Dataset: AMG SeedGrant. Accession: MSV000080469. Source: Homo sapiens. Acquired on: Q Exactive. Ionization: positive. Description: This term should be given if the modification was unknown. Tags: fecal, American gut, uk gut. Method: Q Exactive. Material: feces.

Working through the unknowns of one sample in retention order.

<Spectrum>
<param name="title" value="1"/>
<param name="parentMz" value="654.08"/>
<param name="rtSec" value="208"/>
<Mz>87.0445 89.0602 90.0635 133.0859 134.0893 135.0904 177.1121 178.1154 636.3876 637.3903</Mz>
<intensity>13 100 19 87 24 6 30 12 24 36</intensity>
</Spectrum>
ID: By mass alone: 89.0602 C4H9O2+, 87.0445 C4H7O2+. Possible markers: 89.0602 (polyethylene glycol unit).

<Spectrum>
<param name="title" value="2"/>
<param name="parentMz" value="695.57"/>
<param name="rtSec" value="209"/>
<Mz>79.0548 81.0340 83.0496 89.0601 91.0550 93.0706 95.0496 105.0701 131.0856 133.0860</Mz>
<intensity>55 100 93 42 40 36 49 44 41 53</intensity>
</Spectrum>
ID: By mass alone: 131.0856 C10H11+, 105.0701 C8H9+, 95.0496 C6H7O+, 93.0706 C7H9+, 91.0550 C7H7+, 89.0601 C4H9O2+, 83.0496 C5H7O+, 81.0340 C5H5O+, 79.0548 C6H7+. Possible markers: 91.0550 (benzyl or tropylium), 89.0601 (polyethylene glycol unit).

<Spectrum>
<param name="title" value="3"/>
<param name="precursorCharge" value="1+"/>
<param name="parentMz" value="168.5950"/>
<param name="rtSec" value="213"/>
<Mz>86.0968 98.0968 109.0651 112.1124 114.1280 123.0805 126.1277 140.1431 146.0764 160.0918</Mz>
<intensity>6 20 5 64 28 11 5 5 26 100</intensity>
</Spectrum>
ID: No confident match or formula.

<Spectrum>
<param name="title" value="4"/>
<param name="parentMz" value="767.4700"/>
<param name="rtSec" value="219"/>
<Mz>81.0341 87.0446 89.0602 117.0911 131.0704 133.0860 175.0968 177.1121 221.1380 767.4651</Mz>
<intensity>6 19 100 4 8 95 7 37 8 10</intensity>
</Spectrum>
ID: By mass alone: 131.0704 C6H11O3+, 89.0602 C4H9O2+, 87.0446 C4H7O2+, 81.0341 C5H5O+. Possible markers: 89.0602 (polyethylene glycol unit).

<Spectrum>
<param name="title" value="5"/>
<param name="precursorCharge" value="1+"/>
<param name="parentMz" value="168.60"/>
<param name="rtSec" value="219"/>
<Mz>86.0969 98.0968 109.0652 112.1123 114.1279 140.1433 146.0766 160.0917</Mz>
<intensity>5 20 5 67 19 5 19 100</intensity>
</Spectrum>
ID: Not annotated.

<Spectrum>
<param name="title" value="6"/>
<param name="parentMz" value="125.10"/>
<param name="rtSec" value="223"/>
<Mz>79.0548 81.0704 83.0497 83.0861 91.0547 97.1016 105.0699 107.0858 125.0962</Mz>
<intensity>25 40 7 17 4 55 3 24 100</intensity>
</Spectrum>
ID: No annotation.

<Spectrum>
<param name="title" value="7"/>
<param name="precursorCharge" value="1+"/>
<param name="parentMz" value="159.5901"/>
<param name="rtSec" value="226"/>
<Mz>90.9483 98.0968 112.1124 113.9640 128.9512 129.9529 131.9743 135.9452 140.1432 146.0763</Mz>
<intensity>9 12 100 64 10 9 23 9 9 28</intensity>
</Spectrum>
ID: Unknown.

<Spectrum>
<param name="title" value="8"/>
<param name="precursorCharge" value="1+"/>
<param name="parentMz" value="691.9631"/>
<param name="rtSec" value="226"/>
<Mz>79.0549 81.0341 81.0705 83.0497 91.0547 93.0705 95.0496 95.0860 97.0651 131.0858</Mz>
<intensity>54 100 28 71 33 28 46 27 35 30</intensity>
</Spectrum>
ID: By mass alone: 131.0858 C10H11+, 97.0651 C6H9O+, 95.0860 C7H11+, 95.0496 C6H7O+, 93.0705 C7H9+, 91.0547 C7H7+, 83.0497 C5H7O+, 81.0705 C6H9+, 81.0341 C5H5O+, 79.0549 C6H7+. Possible markers: 91.0547 (benzyl or tropylium).

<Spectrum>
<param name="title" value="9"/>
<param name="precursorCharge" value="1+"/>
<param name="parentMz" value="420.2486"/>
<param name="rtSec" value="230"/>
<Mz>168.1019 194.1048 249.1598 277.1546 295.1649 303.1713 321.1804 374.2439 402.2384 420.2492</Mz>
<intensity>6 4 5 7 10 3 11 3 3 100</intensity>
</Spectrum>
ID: Unassigned.

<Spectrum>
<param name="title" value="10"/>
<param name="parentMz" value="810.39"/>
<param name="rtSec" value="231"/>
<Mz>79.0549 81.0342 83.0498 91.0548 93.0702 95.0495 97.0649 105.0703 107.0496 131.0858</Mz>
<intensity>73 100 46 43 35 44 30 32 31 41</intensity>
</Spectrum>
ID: By mass alone: 131.0858 C10H11+, 107.0496 C7H7O+, 105.0703 C8H9+, 97.0649 C6H9O+, 95.0495 C6H7O+, 93.0702 C7H9+, 91.0548 C7H7+, 83.0498 C5H7O+, 81.0342 C5H5O+, 79.0549 C6H7+. Possible markers: 91.0548 (benzyl or tropylium).

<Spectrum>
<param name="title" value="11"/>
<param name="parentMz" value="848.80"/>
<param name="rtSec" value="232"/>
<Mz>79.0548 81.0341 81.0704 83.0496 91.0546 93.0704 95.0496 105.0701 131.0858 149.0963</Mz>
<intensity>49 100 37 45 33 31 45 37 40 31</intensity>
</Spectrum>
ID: By mass alone: 149.0963 C10H13O+, 131.0858 C10H11+, 105.0701 C8H9+, 95.0496 C6H7O+, 93.0704 C7H9+, 91.0546 C7H7+, 83.0496 C5H7O+, 81.0704 C6H9+, 81.0341 C5H5O+, 79.0548 C6H7+. Possible markers: 91.0546 (benzyl or tropylium).

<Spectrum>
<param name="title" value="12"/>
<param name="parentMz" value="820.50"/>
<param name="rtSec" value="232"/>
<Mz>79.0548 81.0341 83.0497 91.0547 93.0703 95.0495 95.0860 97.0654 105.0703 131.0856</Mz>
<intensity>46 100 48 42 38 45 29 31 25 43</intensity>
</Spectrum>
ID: By mass alone: 131.0856 C10H11+, 105.0703 C8H9+, 97.0654 C6H9O+, 95.0860 C7H11+, 95.0495 C6H7O+, 93.0703 C7H9+, 91.0547 C7H7+, 83.0497 C5H7O+, 81.0341 C5H5O+, 79.0548 C6H7+. Possible markers: 91.0547 (benzyl or tropylium).

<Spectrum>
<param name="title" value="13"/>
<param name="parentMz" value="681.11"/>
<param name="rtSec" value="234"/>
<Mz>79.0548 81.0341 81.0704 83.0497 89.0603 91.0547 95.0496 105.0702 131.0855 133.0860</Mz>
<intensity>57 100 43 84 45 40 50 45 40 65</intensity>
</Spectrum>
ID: By mass alone: 131.0855 C10H11+, 105.0702 C8H9+, 95.0496 C6H7O+, 91.0547 C7H7+, 89.0603 C4H9O2+, 83.0497 C5H7O+, 81.0704 C6H9+, 81.0341 C5H5O+, 79.0548 C6H7+. Possible markers: 91.0547 (benzyl or tropylium), 89.0603 (polyethylene glycol unit).

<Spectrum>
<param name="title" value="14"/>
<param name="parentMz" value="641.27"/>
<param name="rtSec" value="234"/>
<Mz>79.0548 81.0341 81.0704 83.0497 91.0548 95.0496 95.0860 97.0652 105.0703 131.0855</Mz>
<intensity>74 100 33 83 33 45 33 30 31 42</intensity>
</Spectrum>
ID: By mass alone: 131.0855 C10H11+, 105.0703 C8H9+, 97.0652 C6H9O+, 95.0860 C7H11+, 95.0496 C6H7O+, 91.0548 C7H7+, 83.0497 C5H7O+, 81.0704 C6H9+, 81.0341 C5H5O+, 79.0548 C6H7+. Possible markers: 91.0548 (benzyl or tropylium).

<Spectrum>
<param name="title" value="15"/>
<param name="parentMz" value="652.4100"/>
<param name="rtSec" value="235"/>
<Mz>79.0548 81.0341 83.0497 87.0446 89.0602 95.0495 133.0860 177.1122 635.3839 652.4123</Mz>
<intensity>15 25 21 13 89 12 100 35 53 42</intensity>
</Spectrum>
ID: By mass alone: 95.0495 C6H7O+, 89.0602 C4H9O2+, 87.0446 C4H7O2+, 83.0497 C5H7O+, 81.0341 C5H5O+, 79.0548 C6H7+. Possible markers: 89.0602 (polyethylene glycol unit). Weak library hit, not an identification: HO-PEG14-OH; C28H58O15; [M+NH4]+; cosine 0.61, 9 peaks.
